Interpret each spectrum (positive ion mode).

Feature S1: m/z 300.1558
70.0655 20 C4H8N+
72.0812 11 C4H10N+
75.0555 10 C2H7N2O+
76.0396 12 C2H6NO2+
84.0446 19 C4H6NO+
84.0811 5 C5H10N+
86.0966 90 C5H12N+
89.0598 38 C4H9O2+
98.0602 9 C5H8NO+
113.0711 4
115.0866 5 C5H11N2O+ (C8H11NO4 lost)
126.0554 6 C6H8NO2+ (C7H14N2O3 lost)
127.0868 6 C6H11N2O+ (C7H11NO4 lost)
129.0660 13 C5H9N2O2+ (C8H13NO3 lost)
129.1027 4 C6H13N2O+ (C7H9NO4 lost)
133.0862 18 C6H13O3+ (C7H9N3O2 lost)
141.0663 13 C6H9N2O2+ (C7H13NO3 lost)
143.1181 3
155.0812 12 C7H11N2O2+ (C6H11NO3 lost)
197.1290 100 C10H17N2O2+ (C3H5NO3 lost)
198.1325 6
225.1234 11 C11H17N2O3+ (C2H5NO2 lost)
-> C13H22N3O5+; most likely C13H21N3O5 as [M+H]+. No structure assigned. Estimated probability 0.78. Eluted at 1.9 min.

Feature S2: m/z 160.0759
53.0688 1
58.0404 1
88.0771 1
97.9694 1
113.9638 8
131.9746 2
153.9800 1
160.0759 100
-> Tentative composition C10H10NO+. This scan alone may not settle the call. Eluted at 2.0 min.

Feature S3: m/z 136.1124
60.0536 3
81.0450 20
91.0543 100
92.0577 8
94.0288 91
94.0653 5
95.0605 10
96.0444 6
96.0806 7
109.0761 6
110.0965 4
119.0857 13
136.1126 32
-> Composition C9H14N+; not identified further. Eluted at 1.6 min.

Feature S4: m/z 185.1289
57.0704 7 C4H9+ (C5H8N2O2 lost)
70.0655 9 C4H8N+ (C5H9NO2 lost)
72.0811 7 C4H10N+ (C5H7NO2 lost)
74.0968 51 C4H12N+ (C5H5NO2 lost)
84.0446 100 C4H6NO+ (C5H11NO lost)
84.0809 6 C5H10N+ (C4H7NO2 lost)
84.9599 20
98.0603 5 C5H8NO+ (C4H9NO lost)
100.0757 5 C5H10NO+ (C4H7NO lost)
105.0700 7 C8H9+ (CH8N2O2 lost)
109.0650 10 C7H9O+ (C2H8N2O lost)
112.0756 5 C6H10NO+ (C3H7NO lost)
114.9565 8
117.9798 7
123.0804 6 C8H11O+ (CH6N2O lost)
125.0602 5 C7H9O2+ (C2H8N2 lost)
126.0917 6 C7H12NO+ (C2H5NO lost)
138.0917 18 C8H12NO+ (CH5NO lost)
140.1079 7 C8H14NO+ (CH3NO lost)
166.0864 21
168.1021 10 C9H14NO2+ (NH3 lost)
185.1289 37 C9H17N2O2+ (precursor)
-> C9H17N2O2+; most likely C9H16N2O2 as [M+H]+. No structure assigned. Class: Carboxylic acids and derivatives. Estimated probability 0.86. Eluted at 1.6 min.

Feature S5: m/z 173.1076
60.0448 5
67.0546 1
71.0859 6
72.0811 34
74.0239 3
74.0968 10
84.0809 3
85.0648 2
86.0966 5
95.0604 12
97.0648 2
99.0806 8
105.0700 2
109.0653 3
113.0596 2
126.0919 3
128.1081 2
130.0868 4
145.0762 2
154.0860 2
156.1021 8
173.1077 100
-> Tentative composition C11H13N2+. Eluted at 1.8 min.

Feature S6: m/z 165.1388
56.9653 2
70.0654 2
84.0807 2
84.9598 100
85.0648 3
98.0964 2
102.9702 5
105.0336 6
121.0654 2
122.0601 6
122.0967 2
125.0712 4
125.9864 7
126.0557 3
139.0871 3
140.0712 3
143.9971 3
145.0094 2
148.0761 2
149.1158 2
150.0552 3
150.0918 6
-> Composition C10H17N2+; not identified further. This scan alone may not settle the call. Much of the strong signal is not assigned to this ion. Eluted at 1.7 min.

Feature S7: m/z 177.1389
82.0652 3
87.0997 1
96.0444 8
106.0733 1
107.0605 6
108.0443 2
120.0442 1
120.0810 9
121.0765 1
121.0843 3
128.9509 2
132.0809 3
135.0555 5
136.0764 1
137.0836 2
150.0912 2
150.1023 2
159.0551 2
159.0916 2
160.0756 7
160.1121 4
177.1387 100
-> Composition C11H17N2+; not identified further. Eluted at 1.9 min.

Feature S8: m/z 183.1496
70.0655 35 C4H8N+ (C6H11NO lost)
72.0812 13 C4H10N+ (C6H9NO lost)
72.9374 7
84.0809 9 C5H10N+ (C5H9NO lost)
86.0966 49 C5H12N+ (C5H7NO lost)
95.0856 7 C7H11+ (C3H8N2O lost)
98.0602 9 C5H8NO+ (C5H11N lost)
101.9501 15
109.0763 40 C6H9N2+ (C4H10O lost)
113.9640 100
119.0854 4 C9H11+ (CH8N2O lost)
119.9609 4
123.0806 18 C8H11O+ (C2H8N2 lost)
124.0762 8 C7H10NO+ (C3H9N lost)
131.9744 11
138.0918 21 C8H12NO+ (C2H7N lost)
141.9589 30
151.0871 10
155.1180 17 C8H15N2O+ (C2H4 lost)
159.9695 8
166.0865 17
183.1495 39 C10H19N2O+ (precursor)
-> Tentative composition C10H19N2O+. Estimated probability 0.87. Eluted at 1.8 min.

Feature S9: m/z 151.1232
54.0555 21
58.0658 22 C3H8N+ (C6H7N lost)
65.8953 21
69.0704 27 C5H9+ (C4H6N2 lost)
70.0653 39 C4H8N+ (C5H7N lost)
84.0809 100 C5H10N+ (C4H5N lost)
93.0699 80 C7H9+ (C2H6N2 lost)
94.0652 55 C6H8N+ (C3H7N lost)
97.0759 30 C5H9N2+ (C4H6 lost)
100.0393 50
108.0807 64 C7H10N+ (C2H5N lost)
109.0757 25 C6H9N2+ (C3H6 lost)
110.0966 63 C7H12N+ (C2H3N lost)
111.0803 100
111.0919 32 C6H11N2+ (C3H4 lost)
112.0064 37
112.0765 26
125.1072 45 C7H13N2+ (C2H2 lost)
126.0915 67
130.0173 55
136.0763 61
139.0821 24
-> Tentative composition C9H15N2+. This scan alone may not settle the call. Estimated probability 0.82. Eluted at 1.6 min.

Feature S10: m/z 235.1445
70.0624 1
70.0653 6 C4H8N+ (C9H11NO2 lost)
72.0814 2
84.0808 7 C5H10N+ (C8H9NO2 lost)
97.0652 2
108.0446 1
110.0601 2
120.0810 100 C8H10N+ (C5H9NO2 lost)
121.0398 2
121.0848 4
135.0918 1
139.0871 1
162.0911 1
166.0863 1
177.1032 2
191.0818 2
191.1193 2
193.0970 1
202.1237 2
208.1457 1
219.1143 4
219.1502 4
-> C13H19N2O2+; most likely C13H18N2O2 as [M+H]+. No structure assigned. Class: Carboxylic acids and derivatives. Estimated probability 0.73. Eluted at 1.9 min.
Possible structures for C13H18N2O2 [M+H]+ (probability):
CCCC(=O)NC(=O)C(N)Cc1ccccc1 (in silico), p=8%
2-amino-1-morpholin-4-yl-3-phenylpropan-1-one, NC(Cc1ccccc1)C(=O)N1CCOCC1, p=5%
other, p=87%

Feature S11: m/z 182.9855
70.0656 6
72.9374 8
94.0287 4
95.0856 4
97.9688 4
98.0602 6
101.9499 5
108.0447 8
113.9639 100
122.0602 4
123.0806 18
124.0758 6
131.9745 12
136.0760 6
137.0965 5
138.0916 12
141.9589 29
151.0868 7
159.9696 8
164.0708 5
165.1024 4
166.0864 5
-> Reads as iron adduct ion (FeC5H7N2O2+). Estimated probability 0.70. Eluted at 1.8 min.

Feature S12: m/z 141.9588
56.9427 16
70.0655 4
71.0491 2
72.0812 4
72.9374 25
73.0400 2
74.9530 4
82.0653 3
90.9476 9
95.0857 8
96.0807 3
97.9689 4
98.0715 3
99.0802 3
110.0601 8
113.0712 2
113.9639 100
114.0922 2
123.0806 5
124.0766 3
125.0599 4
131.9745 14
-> Reads as iron adduct ion (FeC3H4NO2+). Estimated probability 0.97. Eluted at 1.6 min.

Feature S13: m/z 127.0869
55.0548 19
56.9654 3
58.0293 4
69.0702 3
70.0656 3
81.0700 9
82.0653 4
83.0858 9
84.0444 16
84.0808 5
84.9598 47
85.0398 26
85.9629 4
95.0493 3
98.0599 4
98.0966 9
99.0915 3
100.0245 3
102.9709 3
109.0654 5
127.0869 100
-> C6H11N2O+; most likely C6H10N2O as [M+H]+. No structure assigned. Eluted at 1.8 min.

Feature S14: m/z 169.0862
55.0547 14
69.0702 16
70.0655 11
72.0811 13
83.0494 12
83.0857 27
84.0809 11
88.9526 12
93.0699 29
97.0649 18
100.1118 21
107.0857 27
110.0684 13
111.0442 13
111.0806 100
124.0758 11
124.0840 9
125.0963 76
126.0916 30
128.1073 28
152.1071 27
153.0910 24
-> Mass differences fit CO2 to 125.0963, C3H2O3 to 83.0857. Small ions: 125.0963 C8H13O+, 124.0758 C7H10NO+, 111.0806 C7H11O+, 111.0442 C6H7O2+, 107.0857 C8H11+, 97.0649 C6H9O+, 93.0699 C7H9+, 83.0857 C6H11+, 83.0494 C5H7O+, 69.0702 C5H9+, 55.0547 C4H7+. Eluted at 2.0 min.

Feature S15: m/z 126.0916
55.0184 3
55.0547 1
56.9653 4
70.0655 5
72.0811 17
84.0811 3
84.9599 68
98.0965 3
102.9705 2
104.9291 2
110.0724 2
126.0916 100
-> Composition C7H12NO+; not identified further. This scan alone may not settle the call. Eluted at 1.8 min.

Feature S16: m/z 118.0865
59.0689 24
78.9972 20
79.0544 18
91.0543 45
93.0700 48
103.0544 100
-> Tentative composition C5H12NO2+. Much of the strong signal is not assigned to this ion. Eluted at 1.9 min.

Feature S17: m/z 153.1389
67.0544 2 C5H7+ (C4H10N2 lost)
70.0656 3 C4H8N+ (C5H9N lost)
81.0701 1 C6H9+ (C3H8N2 lost)
84.0810 12 C5H10N+ (C4H7N lost)
93.0700 7 C7H9+ (C2H8N2 lost)
94.0653 3 C6H8N+ (C3H9N lost)
96.0444 2
96.0810 4 C6H10N+ (C3H7N lost)
97.0761 5 C5H9N2+ (C4H8 lost)
108.0809 6 C7H10N+ (C2H7N lost)
111.0807 8
111.0919 7 C6H11N2+ (C3H6 lost)
112.0066 2
112.0757 2
119.0496 2
125.0717 2
126.0916 2
130.0168 2
135.0805 2
135.0916 1
136.0760 8
153.1389 100 C9H17N2+ (precursor)
-> Composition C9H17N2+; not identified further. This scan alone may not settle the call. Estimated probability 0.94. Eluted at 1.9 min.

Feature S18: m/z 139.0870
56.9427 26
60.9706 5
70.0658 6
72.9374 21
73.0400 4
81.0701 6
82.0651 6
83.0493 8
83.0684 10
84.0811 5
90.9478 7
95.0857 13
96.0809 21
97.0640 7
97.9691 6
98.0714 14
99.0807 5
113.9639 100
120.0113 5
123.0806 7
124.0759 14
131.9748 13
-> Composition C7H11N2O+; not identified further. This scan alone may not settle the call. Much of the strong signal is not assigned to this ion. Eluted at 1.8 min.

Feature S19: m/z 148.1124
91.0542 6 C7H7+ (C3H7N lost)
93.0698 4 C7H9+ (C3H5N lost)
95.0491 3
105.0338 35
108.0807 7 C7H10N+ (C3H4 lost)
118.0649 5 C8H8N+ (C2H6 lost)
120.0807 11 C8H10N+ (C2H4 lost)
122.0599 8
128.0195 3
131.0860 9 C10H11+ (NH3 lost)
132.0812 5 C9H10N+ (CH4 lost)
140.0713 3
146.0956 4
148.1124 100 C10H14N+ (precursor)
-> Composition C10H14N+; not identified further. Estimated probability 0.93. Eluted at 2.0 min.

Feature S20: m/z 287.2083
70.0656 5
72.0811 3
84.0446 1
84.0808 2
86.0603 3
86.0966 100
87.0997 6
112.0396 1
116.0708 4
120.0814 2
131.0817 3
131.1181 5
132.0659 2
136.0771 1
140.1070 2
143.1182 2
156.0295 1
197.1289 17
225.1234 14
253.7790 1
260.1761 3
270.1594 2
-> Small ions: 86.0966 C5H12N+, 70.0656 C4H8N+. Tentative formulas, best first: C13H27N4O3+ (score 0.16, explains 75%). Eluted at 1.9 min.

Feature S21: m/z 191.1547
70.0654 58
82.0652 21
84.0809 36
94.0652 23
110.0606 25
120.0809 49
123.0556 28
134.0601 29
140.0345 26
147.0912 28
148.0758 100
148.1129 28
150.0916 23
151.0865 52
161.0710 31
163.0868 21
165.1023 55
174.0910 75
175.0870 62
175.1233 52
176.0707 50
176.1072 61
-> Tentative composition C12H19N2+. This scan alone may not settle the call. Much of the strong signal is not assigned to this ion. Eluted at 2.0 min.

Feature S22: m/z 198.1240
70.0655 9 C4H8N+ (C5H8N2O2 lost)
72.0812 7 C4H10N+ (C5H6N2O2 lost)
83.0491 2 C5H7O+ (C4H9N3O lost)
83.0601 3 C4H7N2+ (C5H9NO2 lost)
84.0558 11 C3H6N3+ (C6H10O2 lost)
84.0810 2 C5H10N+ (C4H6N2O2 lost)
86.0965 3 C5H12N+ (C4H4N2O2 lost)
98.0601 10 C5H8NO+ (C4H8N2O lost)
112.0758 3 C6H10NO+ (C3H6N2O lost)
124.0759 3 C7H10NO+ (C2H6N2O lost)
129.1027 3 C6H13N2O+ (C3H3NO lost)
151.0874 3 C8H11N2O+ (CH5NO lost)
152.1070 4
152.1183 4 C8H14N3+ (CH2O2 lost)
155.0822 2 C7H11N2O2+ (C2H5N lost)
169.1336 6
179.0820 3
179.1175 2
180.1019 7
180.1380 3
182.1176 2
198.1240 100 C9H16N3O2+ (precursor)
-> C9H16N3O2+; most likely C9H15N3O2 as [M+H]+. No structure assigned. Estimated probability 0.86. Eluted at 1.7 min.

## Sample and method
Organism or sample type: Homo sapiens
Instrument: Q Exactive
Material: tooth crown (enamel and dentin)
Treatment: hydrogen peroxide bleaching
Method: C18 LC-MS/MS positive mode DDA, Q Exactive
Study: phase 3 300 human teeth samples
Tags: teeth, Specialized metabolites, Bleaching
